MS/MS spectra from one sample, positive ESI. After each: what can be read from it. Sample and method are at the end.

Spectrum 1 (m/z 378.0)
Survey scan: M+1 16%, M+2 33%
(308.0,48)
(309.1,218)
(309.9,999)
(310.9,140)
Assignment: The ion is C15H17Cl3N3O2+. What was isolated is the M+2 isotope of that ion. RT 595 s. CE 35.

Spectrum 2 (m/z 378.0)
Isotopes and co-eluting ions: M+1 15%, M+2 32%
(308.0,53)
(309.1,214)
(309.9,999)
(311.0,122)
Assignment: The ion is C15H17Cl3N3O2+. What was isolated is the M+2 isotope of that ion. RT 600 s. CE 35.

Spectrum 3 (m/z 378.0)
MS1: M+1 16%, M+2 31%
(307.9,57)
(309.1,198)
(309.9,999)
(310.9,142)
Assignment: The ion is C15H17Cl3N3O2+. What was isolated is the M+2 isotope of that ion. RT 606 s. CE 35.

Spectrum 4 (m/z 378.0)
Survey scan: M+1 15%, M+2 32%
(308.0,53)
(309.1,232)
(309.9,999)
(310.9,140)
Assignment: The ion is C15H17Cl3N3O2+. What was isolated is the M+2 isotope of that ion. RT 612 s. CE 35.

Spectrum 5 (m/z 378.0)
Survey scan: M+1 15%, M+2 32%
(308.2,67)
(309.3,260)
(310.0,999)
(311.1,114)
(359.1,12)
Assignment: Likely Prochloraz, CCCN(CCOc1c(Cl)cc(Cl)cc1Cl)C(=O)n1ccnc1 (C15H16Cl3N3O2, [M+H]+). What was isolated is the M+2 isotope of that ion. RT 618 s. CE 35.

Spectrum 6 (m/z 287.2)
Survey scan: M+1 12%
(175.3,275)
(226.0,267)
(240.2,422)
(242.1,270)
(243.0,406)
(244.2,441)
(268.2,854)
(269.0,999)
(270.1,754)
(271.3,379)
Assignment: Ion formula probably C13H23N2O5+. This spectrum alone may not be enough to confirm it. RT 620 s. CE 35.

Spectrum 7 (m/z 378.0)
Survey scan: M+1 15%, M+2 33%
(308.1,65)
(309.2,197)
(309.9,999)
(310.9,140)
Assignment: Ion formula probably C15H17Cl3N3O2+. What was isolated is the M+2 isotope of that ion. RT 623 s. CE 35.

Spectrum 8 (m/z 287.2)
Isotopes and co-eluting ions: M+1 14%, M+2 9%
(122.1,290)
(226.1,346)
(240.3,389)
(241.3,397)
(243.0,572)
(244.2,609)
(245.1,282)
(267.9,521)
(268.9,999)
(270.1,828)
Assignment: Ion formula probably C18H23O3+. This spectrum alone may not be enough to confirm it. RT 626 s. CE 35.

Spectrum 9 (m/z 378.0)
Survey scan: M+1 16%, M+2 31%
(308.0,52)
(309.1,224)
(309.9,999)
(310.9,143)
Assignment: Ion formula probably C15H17Cl3N3O2+. What was isolated is the M+2 isotope of that ion. RT 635 s. CE 35.

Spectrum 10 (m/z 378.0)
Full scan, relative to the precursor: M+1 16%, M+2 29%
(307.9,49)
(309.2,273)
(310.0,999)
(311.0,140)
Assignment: The ion is C15H17Cl3N3O2+. What was isolated is the M+2 isotope of that ion. RT 641 s. CE 35.

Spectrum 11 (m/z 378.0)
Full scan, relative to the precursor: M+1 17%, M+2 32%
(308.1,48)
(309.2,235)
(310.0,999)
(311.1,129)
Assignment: The ion is C15H17Cl3N3O2+. What was isolated is the M+2 isotope of that ion. RT 646 s. CE 35.

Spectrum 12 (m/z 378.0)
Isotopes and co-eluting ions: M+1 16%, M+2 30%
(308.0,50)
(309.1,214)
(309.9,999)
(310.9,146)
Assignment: Ion formula probably C15H17Cl3N3O2+. What was isolated is the M+2 isotope of that ion. RT 652 s. CE 35.

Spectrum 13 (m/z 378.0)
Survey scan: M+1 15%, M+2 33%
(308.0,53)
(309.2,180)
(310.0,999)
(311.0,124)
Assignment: Ion formula probably C15H17Cl3N3O2+. What was isolated is the M+2 isotope of that ion. RT 664 s. CE 35.

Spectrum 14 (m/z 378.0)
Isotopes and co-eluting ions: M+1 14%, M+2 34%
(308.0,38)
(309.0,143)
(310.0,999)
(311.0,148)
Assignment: Ion formula probably C15H17Cl3N3O2+. What was isolated is the M+2 isotope of that ion. RT 669 s. CE 35.

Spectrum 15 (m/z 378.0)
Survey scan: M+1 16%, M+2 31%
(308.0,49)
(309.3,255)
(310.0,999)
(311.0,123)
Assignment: Ion formula probably C15H17Cl3N3O2+. What was isolated is the M+2 isotope of that ion. RT 675 s. CE 35.

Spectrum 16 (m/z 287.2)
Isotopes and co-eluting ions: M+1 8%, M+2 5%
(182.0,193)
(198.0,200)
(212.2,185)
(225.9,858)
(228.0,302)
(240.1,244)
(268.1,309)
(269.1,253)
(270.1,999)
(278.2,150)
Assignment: Ion formula probably C18H23O3+. This spectrum alone may not be enough to confirm it. RT 679 s. CE 35.

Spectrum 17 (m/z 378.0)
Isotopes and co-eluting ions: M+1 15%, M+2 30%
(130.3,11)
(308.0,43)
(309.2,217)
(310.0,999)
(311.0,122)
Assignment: Ion formula probably C15H17Cl3N3O2+. What was isolated is the M+2 isotope of that ion. RT 681 s. CE 35.

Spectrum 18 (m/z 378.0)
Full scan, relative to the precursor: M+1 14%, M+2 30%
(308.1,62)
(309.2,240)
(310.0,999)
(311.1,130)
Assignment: Ion formula probably C15H17Cl3N3O2+. What was isolated is the M+2 isotope of that ion. RT 687 s. CE 35.

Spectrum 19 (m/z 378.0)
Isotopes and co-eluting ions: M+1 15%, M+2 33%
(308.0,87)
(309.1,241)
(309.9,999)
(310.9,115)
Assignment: Ion formula probably C15H17Cl3N3O2+. What was isolated is the M+2 isotope of that ion. RT 692 s. CE 35.

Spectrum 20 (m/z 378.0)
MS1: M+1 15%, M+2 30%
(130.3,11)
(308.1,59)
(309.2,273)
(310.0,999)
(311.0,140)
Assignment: Ion formula probably C15H17Cl3N3O2+. What was isolated is the M+2 isotope of that ion. RT 704 s. CE 35.

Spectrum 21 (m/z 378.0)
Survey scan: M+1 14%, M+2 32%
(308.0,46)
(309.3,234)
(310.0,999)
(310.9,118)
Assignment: Likely Prochloraz, CCCN(CCOc1c(Cl)cc(Cl)cc1Cl)C(=O)n1ccnc1 (C15H16Cl3N3O2, [M+H]+). What was isolated is the M+2 isotope of that ion. RT 710 s. CE 35.

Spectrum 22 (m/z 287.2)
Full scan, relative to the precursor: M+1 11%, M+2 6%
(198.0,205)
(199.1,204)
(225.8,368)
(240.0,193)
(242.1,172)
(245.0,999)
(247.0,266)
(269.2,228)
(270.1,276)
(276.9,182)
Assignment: Ion formula probably C18H23O3+. This spectrum alone may not be enough to confirm it. RT 712 s. CE 35.

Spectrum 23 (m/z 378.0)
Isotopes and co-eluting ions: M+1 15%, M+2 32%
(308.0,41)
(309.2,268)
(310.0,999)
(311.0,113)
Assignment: Ion formula probably C15H17Cl3N3O2+. What was isolated is the M+2 isotope of that ion. RT 716 s. CE 35.

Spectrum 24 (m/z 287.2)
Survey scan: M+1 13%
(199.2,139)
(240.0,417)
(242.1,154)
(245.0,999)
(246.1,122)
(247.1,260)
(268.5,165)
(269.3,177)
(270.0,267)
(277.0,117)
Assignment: Ion formula probably C13H23N2O5+. This spectrum alone may not be enough to confirm it. RT 718 s. CE 35.

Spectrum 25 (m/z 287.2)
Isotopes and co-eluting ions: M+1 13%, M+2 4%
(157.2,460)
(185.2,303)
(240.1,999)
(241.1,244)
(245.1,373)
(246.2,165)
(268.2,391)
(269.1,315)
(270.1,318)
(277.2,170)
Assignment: Ion formula probably C18H23O3+. This spectrum alone may not be enough to confirm it. RT 723 s. CE 35.

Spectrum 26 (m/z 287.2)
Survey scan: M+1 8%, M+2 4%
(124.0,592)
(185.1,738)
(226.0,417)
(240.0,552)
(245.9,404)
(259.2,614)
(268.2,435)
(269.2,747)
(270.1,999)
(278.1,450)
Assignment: Ion formula probably C18H23O3+. This spectrum alone may not be enough to confirm it. RT 735 s. CE 35.

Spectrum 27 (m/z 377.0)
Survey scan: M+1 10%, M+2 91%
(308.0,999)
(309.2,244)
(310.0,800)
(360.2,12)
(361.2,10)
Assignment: Ion formula probably C15H17Cl3N3O2+. What was isolated is the M+1 isotope of that ion. RT 809 s. CE 35.

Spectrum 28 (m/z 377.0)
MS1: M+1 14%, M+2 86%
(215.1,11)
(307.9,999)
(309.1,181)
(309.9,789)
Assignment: Ion formula probably C15H17Cl3N3O2+. What was isolated is the M+1 isotope of that ion. RT 815 s. CE 35.

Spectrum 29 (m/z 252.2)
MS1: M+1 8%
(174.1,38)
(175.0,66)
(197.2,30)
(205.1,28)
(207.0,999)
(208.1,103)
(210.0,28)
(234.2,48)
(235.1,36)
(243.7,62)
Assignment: Ion formula probably C12H30NO4+. This spectrum alone may not be enough to confirm it. RT 896 s. CE 35.

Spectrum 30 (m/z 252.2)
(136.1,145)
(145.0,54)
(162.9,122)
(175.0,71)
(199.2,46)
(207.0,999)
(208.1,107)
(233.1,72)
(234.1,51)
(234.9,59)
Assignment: Ion formula probably C12H30NO4+. This spectrum alone may not be enough to confirm it. RT 914 s. CE 35.

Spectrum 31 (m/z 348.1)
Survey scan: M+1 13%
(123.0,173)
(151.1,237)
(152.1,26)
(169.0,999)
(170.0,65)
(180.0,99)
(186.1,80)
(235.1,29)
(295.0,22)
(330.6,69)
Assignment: Ion formula probably C15H18N5O5+. This spectrum alone may not be enough to confirm it. RT 954 s. CE 35.

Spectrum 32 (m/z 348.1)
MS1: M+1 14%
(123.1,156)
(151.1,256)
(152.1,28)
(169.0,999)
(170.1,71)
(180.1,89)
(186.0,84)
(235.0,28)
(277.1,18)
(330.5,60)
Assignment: Ion formula probably C15H18N5O5+. This spectrum alone may not be enough to confirm it. RT 959 s. CE 35.
Chance of each structure for C15H17N5O5 [M+H]+: 37% Kinetin Riboside, OCC1OC(n2cnc3c(NCc4ccco4)ncnc32)C(O)C1O; 63% something else

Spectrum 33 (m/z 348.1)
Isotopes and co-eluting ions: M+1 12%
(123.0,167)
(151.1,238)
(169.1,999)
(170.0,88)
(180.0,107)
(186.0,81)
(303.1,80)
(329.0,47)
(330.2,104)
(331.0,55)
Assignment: Ion formula probably C15H18N5O5+. This spectrum alone may not be enough to confirm it. RT 976 s. CE 35.
Chance of each structure for C15H17N5O5 [M+H]+: 45% Kinetin Riboside, OCC1OC(n2cnc3c(NCc4ccco4)ncnc32)C(O)C1O; 55% something else

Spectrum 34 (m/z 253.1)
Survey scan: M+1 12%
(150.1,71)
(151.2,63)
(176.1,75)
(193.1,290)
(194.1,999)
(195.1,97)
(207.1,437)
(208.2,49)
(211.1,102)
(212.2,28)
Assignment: Ion formula probably C12H17N2O4+. This spectrum alone may not be enough to confirm it. RT 1004 s. CE 35.

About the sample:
Source given for the study: Lotus japonicus
Acquired on: LTQ-FT (Thermo Fisher Scientific)
This injection: ecotype: B-129; tissue: flower; organism: Lotus japonicus
Dataset: Metabolic profiling of flavonoids in Lotus japonicus
